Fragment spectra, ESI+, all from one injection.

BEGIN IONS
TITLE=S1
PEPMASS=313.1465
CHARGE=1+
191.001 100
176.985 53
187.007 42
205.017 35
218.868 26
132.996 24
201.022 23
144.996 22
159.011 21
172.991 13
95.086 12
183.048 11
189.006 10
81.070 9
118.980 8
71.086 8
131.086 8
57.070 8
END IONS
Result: Low-mass fragments fit 131.086 C10H11+, 95.086 C7H11+, 81.070 C6H9+, 71.086 C5H11+, 57.070 C4H9+. RT = 7.7 min

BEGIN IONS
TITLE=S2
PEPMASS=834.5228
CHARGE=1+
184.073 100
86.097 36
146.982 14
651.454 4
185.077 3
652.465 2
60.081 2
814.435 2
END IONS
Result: Tentative composition C44H78NNaO10P+. This ion alone may not settle the call. Estimated probability 0.79. RT = 8.2 min.
Annotated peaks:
86.097 = C5H12N+
146.982 = C2H5NaO4P+

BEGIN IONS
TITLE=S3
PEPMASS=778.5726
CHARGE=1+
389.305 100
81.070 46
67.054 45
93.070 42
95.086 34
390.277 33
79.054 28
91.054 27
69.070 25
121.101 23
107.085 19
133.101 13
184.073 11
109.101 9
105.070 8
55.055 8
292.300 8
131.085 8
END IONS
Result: Tentative composition C45H81NO7P+. Class: Glycerophospholipids. Estimated probability 0.86. RT = 8.6 min.
Annotated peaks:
55.055 = C4H7+
67.054 = C5H7+
69.070 = C5H9+
79.054 = C6H7+
81.070 = C6H9+
91.054 = C7H7+
93.070 = C7H9+
95.086 = C7H11+
105.070 = C8H9+
107.085 = C8H11+
109.101 = C8H13+
121.101 = C9H13+
131.085 = C10H11+
133.101 = C10H13+
184.073 = C5H15NO4P+
292.300 = C20H38N+
389.305 = C25H41O3+
390.277 = C20H41NO4P+

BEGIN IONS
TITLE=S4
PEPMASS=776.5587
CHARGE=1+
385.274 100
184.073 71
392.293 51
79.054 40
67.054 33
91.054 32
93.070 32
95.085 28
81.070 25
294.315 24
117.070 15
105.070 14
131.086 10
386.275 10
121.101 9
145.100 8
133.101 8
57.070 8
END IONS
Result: Tentative composition C45H79NO7P+. Class: Glycerophospholipids. Estimated probability 0.85. RT = 8.6 min.
Annotated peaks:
57.070 = C4H9+
67.054 = C5H7+
79.054 = C6H7+
81.070 = C6H9+
91.054 = C7H7+
93.070 = C7H9+
95.085 = C7H11+
105.070 = C8H9+
117.070 = C9H9+
121.101 = C9H13+
131.086 = C10H11+
133.101 = C10H13+
145.100 = C11H13+
184.073 = C5H15NO4P+
294.315 = C20H40N+
385.274 = C25H37O3+

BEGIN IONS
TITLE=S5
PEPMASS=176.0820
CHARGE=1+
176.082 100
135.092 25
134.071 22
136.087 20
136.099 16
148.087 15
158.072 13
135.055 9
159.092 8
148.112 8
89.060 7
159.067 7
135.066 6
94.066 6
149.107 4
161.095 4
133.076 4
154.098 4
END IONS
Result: Composition C9H10N3O+; not identified further. Estimated probability 0.92. RT = 11.7 min.
Annotated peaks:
94.066 = C6H8N+ loss of C3H2N2O
133.076 = C8H9N2+ loss of HNCO
134.071 = C7H8N3+ loss of C2H2O
135.055 = C7H7N2O+ loss of C2H3N
148.087 = C8H10N3+ loss of CO
158.072 = C9H8N3+ loss of H2O
176.082 = C9H10N3O+ precursor

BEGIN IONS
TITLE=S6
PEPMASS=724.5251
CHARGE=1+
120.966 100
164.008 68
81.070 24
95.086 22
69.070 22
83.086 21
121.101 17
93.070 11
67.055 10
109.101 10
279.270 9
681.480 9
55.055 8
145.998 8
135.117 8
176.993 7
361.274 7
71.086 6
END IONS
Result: Tentative composition C41H75NO7P+. This scan alone may not settle the call. RT = 11.7 min

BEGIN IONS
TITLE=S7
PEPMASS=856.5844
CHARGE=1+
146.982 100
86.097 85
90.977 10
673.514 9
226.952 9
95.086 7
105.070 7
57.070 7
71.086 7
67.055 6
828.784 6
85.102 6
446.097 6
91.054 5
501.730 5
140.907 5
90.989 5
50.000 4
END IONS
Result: Likely the lipid PC 40:6 (C48H84NO8P, [M+Na]+). Estimated probability 0.88. RT = 11.8 min.
Annotated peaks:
57.070 = C4H9+
67.055 = C5H7+
71.086 = C5H11+
85.102 = C6H13+
86.097 = C5H12N+
91.054 = C7H7+
95.086 = C7H11+
105.070 = C8H9+
146.982 = C2H5NaO4P+

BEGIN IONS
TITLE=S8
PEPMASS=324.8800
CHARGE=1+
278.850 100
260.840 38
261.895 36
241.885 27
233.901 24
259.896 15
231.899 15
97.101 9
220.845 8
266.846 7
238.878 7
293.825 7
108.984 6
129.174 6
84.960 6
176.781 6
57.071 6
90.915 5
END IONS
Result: Reads as inorganic or metal-containing ion. Estimated probability 0.80. RT = 11.9 min

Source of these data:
Species: Mus musculus
MS platform: Q Exactive
Preparation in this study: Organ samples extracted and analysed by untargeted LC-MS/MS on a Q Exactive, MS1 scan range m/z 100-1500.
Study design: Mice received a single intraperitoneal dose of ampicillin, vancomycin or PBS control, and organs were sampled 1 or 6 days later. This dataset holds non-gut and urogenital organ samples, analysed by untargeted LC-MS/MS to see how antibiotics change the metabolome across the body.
Material: heart
Sex: female
Project: ABX 3D Mouse Plates 22-28
Accession: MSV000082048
